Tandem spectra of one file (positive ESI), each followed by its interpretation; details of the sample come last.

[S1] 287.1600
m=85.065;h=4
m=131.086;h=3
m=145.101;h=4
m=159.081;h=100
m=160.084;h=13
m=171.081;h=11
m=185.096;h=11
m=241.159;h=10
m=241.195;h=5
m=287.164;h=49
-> Formula candidates: C13H23N2O5+ 0.20. Retention time: 4.7 min.

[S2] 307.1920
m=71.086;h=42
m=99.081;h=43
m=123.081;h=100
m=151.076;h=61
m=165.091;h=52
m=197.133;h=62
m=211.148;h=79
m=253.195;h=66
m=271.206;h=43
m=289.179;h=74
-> Ion formula probably C18H27O4+. A better scan would help confirm this. Retention time: 5.0 min.
Assigned peaks: 71.086 C5H11+; 99.081 C6H11O+; 123.081 C8H11O+; 151.076 C9H11O2+; 165.091 C10H13O2+; 197.133 C15H17+; 211.148 C16H19+; 289.179 C18H25O3+

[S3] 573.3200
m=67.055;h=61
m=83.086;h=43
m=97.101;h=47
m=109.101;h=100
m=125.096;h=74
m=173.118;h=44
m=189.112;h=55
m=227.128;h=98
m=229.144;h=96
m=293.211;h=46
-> Formula candidates: C29H50O9P+ 0.24. By mass alone: 109.101 C8H13+, 97.101 C7H13+, 83.086 C6H11+, 67.055 C5H7+. Retention time: 5.0 min.

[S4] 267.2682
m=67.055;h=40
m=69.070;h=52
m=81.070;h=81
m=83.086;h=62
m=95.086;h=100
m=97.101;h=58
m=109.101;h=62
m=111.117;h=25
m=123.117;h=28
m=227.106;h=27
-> A weak lead: FOH 18:2, C18H34O, [M+H]+. Retention time: 4.8 min.
Assigned peaks: 67.055 C5H7+; 69.070 C5H9+; 81.070 C6H9+; 83.086 C6H11+; 95.086 C7H11+; 97.101 C7H13+; 109.101 C8H13+; 111.117 C8H15+; 123.117 C9H15+

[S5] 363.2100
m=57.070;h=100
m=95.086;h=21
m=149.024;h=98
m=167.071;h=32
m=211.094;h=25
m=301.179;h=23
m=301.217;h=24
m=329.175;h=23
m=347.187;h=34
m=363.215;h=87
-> By mass alone: 95.086 C7H11+, 57.070 C4H9+. Retention time: 4.6 min.

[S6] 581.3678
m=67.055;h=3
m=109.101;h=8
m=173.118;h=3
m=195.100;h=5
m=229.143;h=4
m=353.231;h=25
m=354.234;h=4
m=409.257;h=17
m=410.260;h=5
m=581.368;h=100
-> By mass alone: 109.101 C8H13+, 67.055 C5H7+. Retention time: 4.8 min.

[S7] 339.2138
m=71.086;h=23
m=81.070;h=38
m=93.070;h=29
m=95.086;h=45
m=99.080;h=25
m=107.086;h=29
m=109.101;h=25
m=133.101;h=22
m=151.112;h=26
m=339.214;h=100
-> Formula candidates: C17H32NaO5+ 0.26. By mass alone: 133.101 C10H13+, 109.101 C8H13+, 107.086 C8H11+, 95.086 C7H11+, 93.070 C7H9+, 81.070 C6H9+, 71.086 C5H11+. Retention time: 4.6 min.

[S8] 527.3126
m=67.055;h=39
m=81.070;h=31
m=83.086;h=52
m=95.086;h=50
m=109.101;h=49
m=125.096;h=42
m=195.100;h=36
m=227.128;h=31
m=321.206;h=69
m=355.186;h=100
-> By mass alone: 109.101 C8H13+, 95.086 C7H11+, 83.086 C6H11+, 81.070 C6H9+, 67.055 C5H7+. Retention time: 4.9 min.

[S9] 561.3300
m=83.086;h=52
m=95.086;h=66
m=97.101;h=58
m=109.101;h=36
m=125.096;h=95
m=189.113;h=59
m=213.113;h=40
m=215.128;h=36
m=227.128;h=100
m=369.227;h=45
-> Ion formula probably C28H49O11+. Retention time: 4.6 min.
Assigned peaks: 83.086 C6H11+; 95.086 C7H11+; 97.101 C7H13+; 109.101 C8H13+; 125.096 C8H13O+; 189.113 C9H17O4+; 213.113 C11H17O4+; 215.128 C11H19O4+; 227.128 C12H19O4+; 369.227 C20H33O6+

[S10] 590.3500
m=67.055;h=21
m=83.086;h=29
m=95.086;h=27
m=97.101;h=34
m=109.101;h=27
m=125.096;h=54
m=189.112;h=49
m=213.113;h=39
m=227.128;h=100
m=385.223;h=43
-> By mass alone: 109.101 C8H13+, 97.101 C7H13+, 95.086 C7H11+, 83.086 C6H11+, 67.055 C5H7+. Retention time: 4.9 min.

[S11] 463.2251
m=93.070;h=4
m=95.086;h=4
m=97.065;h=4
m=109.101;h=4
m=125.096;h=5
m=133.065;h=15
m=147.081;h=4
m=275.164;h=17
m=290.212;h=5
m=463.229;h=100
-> By mass alone: 109.101 C8H13+, 97.065 C6H9O+, 95.086 C7H11+, 93.070 C7H9+. Retention time: 4.5 min.

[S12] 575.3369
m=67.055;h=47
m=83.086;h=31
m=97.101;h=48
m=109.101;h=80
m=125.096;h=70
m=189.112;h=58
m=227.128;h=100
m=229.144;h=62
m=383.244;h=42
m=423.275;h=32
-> Formula candidates: C36H47O6+ 0.26. By mass alone: 109.101 C8H13+, 97.101 C7H13+, 83.086 C6H11+, 67.055 C5H7+. Retention time: 4.8 min.

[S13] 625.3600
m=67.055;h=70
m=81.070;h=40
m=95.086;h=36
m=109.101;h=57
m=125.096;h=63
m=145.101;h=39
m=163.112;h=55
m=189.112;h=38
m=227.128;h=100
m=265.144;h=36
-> Likely formula C33H52O11 ([M+H]+, ion C33H53O11+). Retention time: 5.0 min.
Assigned peaks: 67.055 C5H7+; 81.070 C6H9+; 95.086 C7H11+; 109.101 C8H13+; 125.096 C8H13O+; 145.101 C11H13+; 163.112 C11H15O+; 189.112 C9H17O4+; 227.128 C12H19O4+; 265.144 C15H21O4+

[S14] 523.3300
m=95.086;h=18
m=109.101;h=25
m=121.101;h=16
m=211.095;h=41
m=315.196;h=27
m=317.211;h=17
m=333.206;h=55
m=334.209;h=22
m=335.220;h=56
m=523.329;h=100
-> By mass alone: 121.101 C9H13+, 109.101 C8H13+, 95.086 C7H11+. Retention time: 4.9 min.

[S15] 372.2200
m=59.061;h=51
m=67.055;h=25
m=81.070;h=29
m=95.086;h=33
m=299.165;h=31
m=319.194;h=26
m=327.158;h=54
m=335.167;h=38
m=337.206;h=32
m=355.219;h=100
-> By mass alone: 95.086 C7H11+, 81.070 C6H9+, 67.055 C5H7+, 59.061 C2H7N2+. Retention time: 4.7 min.

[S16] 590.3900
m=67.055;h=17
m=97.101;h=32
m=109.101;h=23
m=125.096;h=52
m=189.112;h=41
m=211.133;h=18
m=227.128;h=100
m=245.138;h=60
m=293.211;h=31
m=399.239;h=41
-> Formula candidates: C30H56NO10+ 0.50. Assuming C30H56NO10+: fragments: 399.239 C21H35O7+, 293.211 C18H29O3+, 245.138 C12H21O5+, 227.128 C12H19O4+, 211.133 C12H19O3+, 189.112 C9H17O4+, 125.096 C8H13O+, 109.101 C8H13+, 97.101 C7H13+, 67.055 C5H7+. Retention time: 4.8 min.

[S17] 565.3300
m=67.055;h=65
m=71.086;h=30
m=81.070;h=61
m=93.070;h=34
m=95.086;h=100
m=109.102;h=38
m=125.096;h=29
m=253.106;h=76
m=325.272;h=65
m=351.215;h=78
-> By mass alone: 109.102 C8H13+, 95.086 C7H11+, 93.070 C7H9+, 81.070 C6H9+, 71.086 C5H11+, 67.055 C5H7+. Retention time: 4.8 min.

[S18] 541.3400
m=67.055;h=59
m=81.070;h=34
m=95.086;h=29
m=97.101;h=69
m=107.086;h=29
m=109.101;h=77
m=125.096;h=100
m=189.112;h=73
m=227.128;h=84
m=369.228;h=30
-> Formula candidates: C29H49O9+ 0.17. By mass alone: 109.101 C8H13+, 107.086 C8H11+, 97.101 C7H13+, 95.086 C7H11+, 81.070 C6H9+, 67.055 C5H7+. Retention time: 5.0 min.

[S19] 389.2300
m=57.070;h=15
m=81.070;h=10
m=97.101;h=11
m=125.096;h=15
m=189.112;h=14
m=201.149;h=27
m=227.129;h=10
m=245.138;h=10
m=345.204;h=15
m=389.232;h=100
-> Ion formula probably C21H34NaO5+. Retention time: 5.0 min.
Assigned peaks: 57.070 C4H9+; 81.070 C6H9+; 97.101 C7H13+; 125.096 C8H13O+; 189.112 C9H17O4+; 201.149 C11H21O3+; 227.129 C12H19O4+; 245.138 C12H21O5+; 389.232 C21H34NaO5+ (precursor)

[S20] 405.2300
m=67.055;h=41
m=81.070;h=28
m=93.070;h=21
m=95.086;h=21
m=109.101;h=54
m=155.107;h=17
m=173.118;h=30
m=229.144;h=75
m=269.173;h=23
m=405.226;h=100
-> By mass alone: 109.101 C8H13+, 95.086 C7H11+, 93.070 C7H9+, 81.070 C6H9+, 67.055 C5H7+. Retention time: 4.7 min.

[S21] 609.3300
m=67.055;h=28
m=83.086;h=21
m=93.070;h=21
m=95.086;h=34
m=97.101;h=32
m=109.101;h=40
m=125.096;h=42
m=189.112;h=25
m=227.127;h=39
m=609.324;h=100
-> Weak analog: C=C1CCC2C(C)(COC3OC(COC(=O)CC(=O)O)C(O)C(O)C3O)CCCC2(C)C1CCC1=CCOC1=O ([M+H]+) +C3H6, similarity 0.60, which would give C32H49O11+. By mass alone: 109.101 C8H13+, 97.101 C7H13+, 95.086 C7H11+, 93.070 C7H9+, 83.086 C6H11+, 67.055 C5H7+. Retention time: 4.9 min.

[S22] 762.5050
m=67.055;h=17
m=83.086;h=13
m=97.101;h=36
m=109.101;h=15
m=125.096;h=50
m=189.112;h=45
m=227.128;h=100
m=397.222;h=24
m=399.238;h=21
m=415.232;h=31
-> By mass alone: 109.101 C8H13+, 97.101 C7H13+, 83.086 C6H11+, 67.055 C5H7+. Retention time: 5.0 min.

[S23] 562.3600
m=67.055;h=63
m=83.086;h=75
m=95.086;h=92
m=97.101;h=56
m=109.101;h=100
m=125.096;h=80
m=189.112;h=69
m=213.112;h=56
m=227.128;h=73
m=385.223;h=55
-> Ion formula probably C28H52NO10+. Retention time: 4.9 min.
Assigned peaks: 67.055 C5H7+; 83.086 C6H11+; 95.086 C7H11+; 97.101 C7H13+; 109.101 C8H13+; 125.096 C8H13O+; 189.112 C9H17O4+; 213.112 C11H17O4+; 227.128 C12H19O4+; 385.223 C20H33O7+

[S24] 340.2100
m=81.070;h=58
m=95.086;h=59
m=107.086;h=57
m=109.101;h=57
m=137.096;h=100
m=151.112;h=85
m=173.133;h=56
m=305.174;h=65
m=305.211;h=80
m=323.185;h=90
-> Formula candidates: C18H30NO5+ 0.57. If right, neutral C18H26O5, [M+NH4]+. Assuming C18H30NO5+: assigned ions: 323.185 C18H27O5+, 305.174 C18H25O4+, 173.133 C13H17+, 151.112 C10H15O+, 137.096 C9H13O+, 109.101 C8H13+, 107.086 C8H11+, 95.086 C7H11+, 81.070 C6H9+. Mass differences fit NH3 to 323.185, H2O + NH3 to 305.174. Retention time: 4.6 min.

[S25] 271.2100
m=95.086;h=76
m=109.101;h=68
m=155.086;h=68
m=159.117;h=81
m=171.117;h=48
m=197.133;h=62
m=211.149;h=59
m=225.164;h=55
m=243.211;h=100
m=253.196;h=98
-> By mass alone: 109.101 C8H13+, 95.086 C7H11+. Retention time: 5.0 min.

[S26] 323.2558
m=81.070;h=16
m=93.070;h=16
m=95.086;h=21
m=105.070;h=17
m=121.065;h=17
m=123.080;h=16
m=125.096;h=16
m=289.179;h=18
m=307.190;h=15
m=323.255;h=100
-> By mass alone: 105.070 C8H9+, 95.086 C7H11+, 93.070 C7H9+, 81.070 C6H9+. Retention time: 5.0 min.

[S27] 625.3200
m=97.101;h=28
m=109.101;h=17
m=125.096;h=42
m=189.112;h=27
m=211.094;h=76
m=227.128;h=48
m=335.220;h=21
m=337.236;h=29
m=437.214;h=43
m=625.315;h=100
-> By mass alone: 109.101 C8H13+, 97.101 C7H13+. Retention time: 4.9 min.

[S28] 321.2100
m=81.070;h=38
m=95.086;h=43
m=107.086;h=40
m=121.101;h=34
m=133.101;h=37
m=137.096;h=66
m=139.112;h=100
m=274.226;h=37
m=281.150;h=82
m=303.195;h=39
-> By mass alone: 133.101 C10H13+, 121.101 C9H13+, 107.086 C8H11+, 95.086 C7H11+, 81.070 C6H9+. Retention time: 4.6 min.

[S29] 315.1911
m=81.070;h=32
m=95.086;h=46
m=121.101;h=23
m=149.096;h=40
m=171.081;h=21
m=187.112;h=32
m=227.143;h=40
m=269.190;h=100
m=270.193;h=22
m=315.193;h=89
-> Ion formula probably C18H28NaO3+. Another ion of the same compound would help confirm this. Retention time: 4.6 min.
Assigned peaks: 81.070 C6H9+; 95.086 C7H11+; 121.101 C9H13+; 149.096 C10H13O+; 171.081 C12H11O+; 187.112 C13H15O+; 227.143 C16H19O+; 315.193 C18H28NaO3+ (precursor)

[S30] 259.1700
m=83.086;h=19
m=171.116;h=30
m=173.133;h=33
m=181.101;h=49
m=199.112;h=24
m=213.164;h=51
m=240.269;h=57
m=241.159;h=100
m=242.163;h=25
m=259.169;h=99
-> Likely formula C17H22O2 ([M+H]+, ion C17H23O2+). Retention time: 4.7 min.
Assigned peaks: 83.086 C6H11+; 171.116 C13H15+; 173.133 C13H17+; 181.101 C14H13+; 199.112 C14H15O+; 213.164 C16H21+; 241.159 C17H21O+; 259.169 C17H23O2+ (precursor)

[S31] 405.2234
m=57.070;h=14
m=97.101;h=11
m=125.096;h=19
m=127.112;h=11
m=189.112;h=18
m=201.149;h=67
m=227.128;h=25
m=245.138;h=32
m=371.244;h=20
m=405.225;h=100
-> Formula candidates: C18H33N2O8+ 0.19. By mass alone: 97.101 C7H13+, 57.070 C4H9+. Retention time: 5.0 min.

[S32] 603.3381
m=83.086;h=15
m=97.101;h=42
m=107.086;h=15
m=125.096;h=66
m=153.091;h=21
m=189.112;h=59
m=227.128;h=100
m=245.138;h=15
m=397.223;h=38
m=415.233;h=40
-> Ion formula probably C30H51O12+. Retention time: 4.9 min.
Assigned peaks: 83.086 C6H11+; 97.101 C7H13+; 107.086 C8H11+; 125.096 C8H13O+; 153.091 C9H13O2+; 189.112 C9H17O4+; 227.128 C12H19O4+; 245.138 C12H21O5+; 397.223 C21H33O7+; 415.233 C21H35O8+

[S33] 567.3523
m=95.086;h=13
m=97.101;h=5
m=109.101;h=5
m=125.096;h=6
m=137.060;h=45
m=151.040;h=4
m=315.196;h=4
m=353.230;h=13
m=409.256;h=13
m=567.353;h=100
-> By mass alone: 109.101 C8H13+, 97.101 C7H13+, 95.086 C7H11+. Retention time: 4.6 min.

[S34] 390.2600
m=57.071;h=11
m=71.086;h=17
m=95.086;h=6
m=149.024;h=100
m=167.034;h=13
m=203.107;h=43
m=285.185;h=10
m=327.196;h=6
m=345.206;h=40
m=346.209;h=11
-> By mass alone: 95.086 C7H11+, 71.086 C5H11+, 57.071 C4H9+. Retention time: 4.7 min.

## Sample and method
Acquired on: Q Exactive
Preparation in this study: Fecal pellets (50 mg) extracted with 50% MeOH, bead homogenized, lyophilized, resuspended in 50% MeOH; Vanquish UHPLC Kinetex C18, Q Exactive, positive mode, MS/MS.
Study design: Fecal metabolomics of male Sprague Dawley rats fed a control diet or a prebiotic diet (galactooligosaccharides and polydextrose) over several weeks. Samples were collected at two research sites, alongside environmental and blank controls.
Sample metadata: material: bedding; run type: medium control
Data set: ONR RatStudy
Accession: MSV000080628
